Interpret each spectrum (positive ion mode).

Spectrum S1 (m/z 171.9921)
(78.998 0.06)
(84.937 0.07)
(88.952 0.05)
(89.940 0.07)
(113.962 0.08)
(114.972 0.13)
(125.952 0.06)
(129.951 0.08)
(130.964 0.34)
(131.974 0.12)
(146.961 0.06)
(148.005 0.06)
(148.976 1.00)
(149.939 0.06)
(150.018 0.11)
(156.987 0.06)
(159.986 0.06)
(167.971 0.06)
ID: Reads as inorganic or metal-containing ion. Confidence 0.65. tR 13.0 min.

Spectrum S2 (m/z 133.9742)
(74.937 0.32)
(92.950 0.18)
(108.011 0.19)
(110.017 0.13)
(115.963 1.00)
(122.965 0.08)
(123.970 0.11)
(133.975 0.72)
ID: Reads as inorganic or metal-containing ion. Confidence 0.80. tR 12.7 min.

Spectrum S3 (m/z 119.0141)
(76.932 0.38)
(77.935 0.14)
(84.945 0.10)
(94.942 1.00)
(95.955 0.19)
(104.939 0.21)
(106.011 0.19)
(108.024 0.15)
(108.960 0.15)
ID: Reads as inorganic or metal-containing ion. Confidence 0.80. tR 12.7 min.

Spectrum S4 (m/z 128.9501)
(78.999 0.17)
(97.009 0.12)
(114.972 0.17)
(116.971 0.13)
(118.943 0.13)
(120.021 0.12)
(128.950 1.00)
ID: Ion formula probably C2H3Cl2O2+. This scan alone may not settle the call. tR 13.0 min.

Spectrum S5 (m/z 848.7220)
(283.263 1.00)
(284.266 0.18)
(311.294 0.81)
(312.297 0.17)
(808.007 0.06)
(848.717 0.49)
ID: [M+NH4]+ of C48H94O10; a weak lead is CCCCCCCCCCCCCCCCCC(=O)OCCOCCOCCOCCOCCOCCOCCOC(=O)CCCCCCCCCCCCCCC or something close to it. Confidence 0.57. tR 11.8 min.
Candidates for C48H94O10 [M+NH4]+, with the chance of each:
CCCCCCCCCCCCCCCCCC(=O)OCCOCCOCCOCCOCCOCCOCCOC(=O)CCCCCCCCCCCCCCC: 57%
something else: 43%
Peak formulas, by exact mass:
283.263 = C18H35O2+
311.294 = C20H39O2+
848.717 = C48H98NO10+ (precursor)

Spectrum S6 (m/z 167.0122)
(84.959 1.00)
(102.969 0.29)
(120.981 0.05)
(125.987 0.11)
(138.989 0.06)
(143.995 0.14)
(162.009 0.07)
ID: Reads as inorganic or metal-containing ion. Confidence 0.80. tR 12.9 min.

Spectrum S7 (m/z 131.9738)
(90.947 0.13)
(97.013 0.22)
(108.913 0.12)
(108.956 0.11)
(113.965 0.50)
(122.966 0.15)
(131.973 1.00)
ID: Reads as inorganic or metal-containing ion. Confidence 0.80. tR 12.6 min.

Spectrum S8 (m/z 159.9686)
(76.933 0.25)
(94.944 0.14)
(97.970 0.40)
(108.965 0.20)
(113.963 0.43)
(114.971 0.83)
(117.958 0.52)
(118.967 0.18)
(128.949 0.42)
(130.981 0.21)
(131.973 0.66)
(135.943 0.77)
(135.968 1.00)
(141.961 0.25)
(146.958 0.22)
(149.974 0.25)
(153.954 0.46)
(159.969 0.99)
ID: Reads as inorganic or metal-containing ion. Confidence 0.80. tR 12.6 min.

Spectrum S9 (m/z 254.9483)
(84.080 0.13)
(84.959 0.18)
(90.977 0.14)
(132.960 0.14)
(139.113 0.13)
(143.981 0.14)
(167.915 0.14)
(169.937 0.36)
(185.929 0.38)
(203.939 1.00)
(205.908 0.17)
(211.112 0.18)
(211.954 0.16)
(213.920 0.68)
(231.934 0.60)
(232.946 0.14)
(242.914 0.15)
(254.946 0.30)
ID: Reads as inorganic or metal-containing ion. Confidence 0.65. tR 13.0 min.

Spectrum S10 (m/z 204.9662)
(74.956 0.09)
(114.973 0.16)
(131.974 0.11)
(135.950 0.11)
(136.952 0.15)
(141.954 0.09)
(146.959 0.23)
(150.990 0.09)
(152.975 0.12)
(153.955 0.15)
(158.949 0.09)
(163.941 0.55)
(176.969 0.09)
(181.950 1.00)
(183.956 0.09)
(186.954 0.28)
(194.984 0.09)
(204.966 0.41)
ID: Reads as inorganic or metal-containing ion. Confidence 0.65. tR 13.0 min.

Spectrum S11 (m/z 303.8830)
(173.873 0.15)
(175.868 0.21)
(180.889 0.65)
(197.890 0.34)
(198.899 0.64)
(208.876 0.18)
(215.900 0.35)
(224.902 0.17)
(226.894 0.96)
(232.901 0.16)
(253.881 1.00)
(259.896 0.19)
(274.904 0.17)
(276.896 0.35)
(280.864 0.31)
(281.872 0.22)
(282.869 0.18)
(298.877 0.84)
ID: Reads as inorganic or metal-containing ion. Confidence 0.65. tR 13.0 min.

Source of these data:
Organism: Homo sapiens
MS platform: maXis
Study design: Stool or swab samples from American Gut Project participants were compared by dietary plant diversity: people eating more than 30 types of plants per week versus fewer than 10. Untargeted LC-MS data were processed with MZmine for feature-based molecular networking.
Run details: method: maXis QTOF LC-MS; treatment: diet with more than 30 types of plants
Study: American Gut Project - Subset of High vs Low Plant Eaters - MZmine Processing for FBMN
